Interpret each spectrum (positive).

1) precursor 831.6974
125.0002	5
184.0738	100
Likely formula C47H95N2O7P ([M+H]+, ion C47H96N2O7P+). Confidence 0.82. RT = 22.7 min

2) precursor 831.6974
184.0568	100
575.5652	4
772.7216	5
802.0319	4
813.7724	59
Ion formula probably C47H96N2O7P+. This scan alone may not settle the call. RT = 22.7 min

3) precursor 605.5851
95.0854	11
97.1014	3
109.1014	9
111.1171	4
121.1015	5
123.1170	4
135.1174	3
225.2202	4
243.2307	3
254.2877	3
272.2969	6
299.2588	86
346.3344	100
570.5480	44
Likely inorganic or metal-containing ion. This scan alone may not settle the call. Confidence 0.78. RT = 22.7 min

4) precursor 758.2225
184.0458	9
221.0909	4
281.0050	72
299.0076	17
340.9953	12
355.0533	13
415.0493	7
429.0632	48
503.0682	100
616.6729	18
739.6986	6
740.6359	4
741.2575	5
Likely siloxane background ion. This scan alone may not settle the call. Confidence 0.93. RT = 22.8 min

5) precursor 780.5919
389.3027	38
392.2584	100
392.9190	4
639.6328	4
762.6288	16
Ion formula probably C45H83NO7P+. Class: Glycerophospholipids. This scan alone may not settle the call. Confidence 0.80. RT = 22.8 min

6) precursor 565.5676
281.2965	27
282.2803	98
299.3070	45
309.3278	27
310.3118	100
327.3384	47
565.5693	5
Likely N-[2-(hexadecanoylamino)ethyl]octadecanamide, CCCCCCCCCCCCCCCCCC(=O)NCCNC(=O)CCCCCCCCCCCCCCC or a close isomer (C36H72N2O2, [M+H]+). Class: Fatty Acyls. Confidence 0.73. RT = 22.8 min.
Structure candidates for C36H72N2O2 [M+H]+, most likely first: N-[2-(hexadecanoylamino)ethyl]octadecanamide, CCCCCCCCCCCCCCCCCC(=O)NCCNC(=O)CCCCCCCCCCCCCCC: 73%; none of these: 27%

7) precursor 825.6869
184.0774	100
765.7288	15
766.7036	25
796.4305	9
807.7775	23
Likely the lipid SM 43:3;O2 (C48H93N2O6P, [M+H]+). This scan alone may not settle the call. Confidence 0.76. RT = 22.8 min

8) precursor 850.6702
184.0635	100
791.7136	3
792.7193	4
Ion formula probably C50H93NO7P+. This scan alone may not settle the call. RT = 22.9 min

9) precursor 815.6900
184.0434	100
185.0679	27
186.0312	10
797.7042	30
Tentatively the lipid SM 42:2;O2 (C47H93N2O6P, [M+H]+). What was isolated is the M+2 isotope of that ion. Confidence 0.56. RT = 23.2 min

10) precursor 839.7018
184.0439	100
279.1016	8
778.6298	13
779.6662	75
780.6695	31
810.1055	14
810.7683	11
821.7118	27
Tentatively the lipid SM 44:3;O2 (C49H95N2O6P, [M+H]+). This scan alone may not settle the call. Confidence 0.69. RT = 23.4 min

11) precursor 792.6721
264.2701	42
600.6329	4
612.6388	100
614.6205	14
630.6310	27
Ion formula probably C48H90NO7+. RT = 23.5 min

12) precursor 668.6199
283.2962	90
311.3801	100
Ion formula probably C41H82NO5+. Some main peaks are unassigned, so the spectrum may be mixed. RT = 23.6 min

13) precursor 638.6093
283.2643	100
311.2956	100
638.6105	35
Ion formula probably C40H80NO4+. Confidence 0.85. RT = 23.6 min

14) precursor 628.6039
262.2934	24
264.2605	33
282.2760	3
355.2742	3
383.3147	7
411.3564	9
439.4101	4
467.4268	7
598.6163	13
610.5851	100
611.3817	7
Ion formula C42H78NO2+; adduct and structure open. This scan alone may not settle the call. RT = 23.7 min

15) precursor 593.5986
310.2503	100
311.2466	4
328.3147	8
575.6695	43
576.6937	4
Ion formula probably C38H77N2O2+. This scan alone may not settle the call. RT = 23.9 min

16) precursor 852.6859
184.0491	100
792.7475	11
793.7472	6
Ion formula probably C50H95NO7P+. This scan alone may not settle the call. Confidence 0.82. RT = 23.9 min

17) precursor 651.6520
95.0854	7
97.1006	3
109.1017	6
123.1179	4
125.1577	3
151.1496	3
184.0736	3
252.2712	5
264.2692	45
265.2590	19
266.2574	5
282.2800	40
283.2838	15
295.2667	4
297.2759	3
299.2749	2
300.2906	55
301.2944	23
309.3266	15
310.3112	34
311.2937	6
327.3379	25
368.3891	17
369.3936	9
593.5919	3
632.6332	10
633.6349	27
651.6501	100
Likely inorganic or metal-containing ion. This scan alone may not settle the call. Confidence 0.78. RT = 23.9 min

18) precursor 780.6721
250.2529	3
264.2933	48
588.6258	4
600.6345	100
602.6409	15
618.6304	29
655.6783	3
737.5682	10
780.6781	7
Ion formula C47H90NO7+; adduct and structure open. This scan alone may not settle the call. RT = 24.0 min

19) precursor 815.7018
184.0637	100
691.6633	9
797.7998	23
Ion formula probably C47H96N2O6P+. RT = 24.0 min

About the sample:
Source: Homo sapiens
Acquired on: LTQ Velos ETD
Study design: Plasma lipidomics (LC-MS/MS) and metabolomics of patients with undiagnosed diseases and their family members, compared with a reference population of healthy individuals. Runs include blanks and NIST plasma and pooled QC samples across batches.
Sample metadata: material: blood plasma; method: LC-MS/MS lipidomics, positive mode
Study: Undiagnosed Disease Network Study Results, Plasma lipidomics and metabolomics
